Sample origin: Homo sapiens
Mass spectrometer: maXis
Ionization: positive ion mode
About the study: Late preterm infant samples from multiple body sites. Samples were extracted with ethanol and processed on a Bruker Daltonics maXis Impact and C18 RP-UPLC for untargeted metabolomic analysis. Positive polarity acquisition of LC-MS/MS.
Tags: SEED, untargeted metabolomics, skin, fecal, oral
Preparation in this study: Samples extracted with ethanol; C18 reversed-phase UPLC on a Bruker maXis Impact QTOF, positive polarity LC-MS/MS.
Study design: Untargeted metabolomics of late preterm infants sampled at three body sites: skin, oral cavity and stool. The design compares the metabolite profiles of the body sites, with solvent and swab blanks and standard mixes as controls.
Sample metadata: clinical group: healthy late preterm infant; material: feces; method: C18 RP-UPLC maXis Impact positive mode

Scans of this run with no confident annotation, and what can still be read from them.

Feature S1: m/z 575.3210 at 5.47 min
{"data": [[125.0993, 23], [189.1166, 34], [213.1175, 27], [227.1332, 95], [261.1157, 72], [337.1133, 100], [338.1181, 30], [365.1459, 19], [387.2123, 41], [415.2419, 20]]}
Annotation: Formula: undetermined. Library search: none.

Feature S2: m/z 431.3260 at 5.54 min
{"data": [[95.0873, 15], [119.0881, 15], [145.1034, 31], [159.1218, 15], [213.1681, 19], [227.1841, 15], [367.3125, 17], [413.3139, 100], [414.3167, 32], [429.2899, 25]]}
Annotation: Neutral losses: H2O to 413.3139. Formula: undetermined. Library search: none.

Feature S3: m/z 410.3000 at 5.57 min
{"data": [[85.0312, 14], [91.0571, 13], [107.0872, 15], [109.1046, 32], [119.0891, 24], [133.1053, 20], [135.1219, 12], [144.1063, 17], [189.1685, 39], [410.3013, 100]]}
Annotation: Formula: undetermined. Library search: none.

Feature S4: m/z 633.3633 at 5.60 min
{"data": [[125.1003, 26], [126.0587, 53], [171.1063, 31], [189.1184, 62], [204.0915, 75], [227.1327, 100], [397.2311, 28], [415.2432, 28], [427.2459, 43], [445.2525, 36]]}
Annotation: Formula: undetermined. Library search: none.

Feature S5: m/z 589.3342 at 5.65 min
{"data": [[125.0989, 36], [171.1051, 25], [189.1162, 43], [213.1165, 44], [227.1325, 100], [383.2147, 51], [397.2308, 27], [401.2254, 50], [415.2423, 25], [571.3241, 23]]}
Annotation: Neutral losses: H2O to 571.3241. Formula: undetermined. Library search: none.

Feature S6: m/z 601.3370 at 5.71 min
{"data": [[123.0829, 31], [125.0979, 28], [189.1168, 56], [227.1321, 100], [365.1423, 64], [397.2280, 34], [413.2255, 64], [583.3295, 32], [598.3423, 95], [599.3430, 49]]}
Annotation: Neutral losses: H2O to 583.3295. Formula: undetermined. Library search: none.

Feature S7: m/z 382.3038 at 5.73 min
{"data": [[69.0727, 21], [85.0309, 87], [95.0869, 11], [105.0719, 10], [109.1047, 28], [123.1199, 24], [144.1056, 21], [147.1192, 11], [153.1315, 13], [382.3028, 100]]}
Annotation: Low-mass fragments fit 95.0869 C7H11+. Formula: undetermined. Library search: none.

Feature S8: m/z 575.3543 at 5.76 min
{"data": [[125.0988, 54], [171.1057, 38, "C12H13N+•"], [189.1158, 74, "C12H15NO+•"], [227.1327, 100, "C15H17NO+•"], [245.1427, 39, "C15H19NO2+•"], [261.1149, 76, "C18H15NO+•"], [337.1111, 98], [369.2357, 38], [387.2461, 61], [415.2401, 25]]}
Annotation: Tentative composition C28H51N2O10+. The call may need more than this one scan. Confidence 0.56.
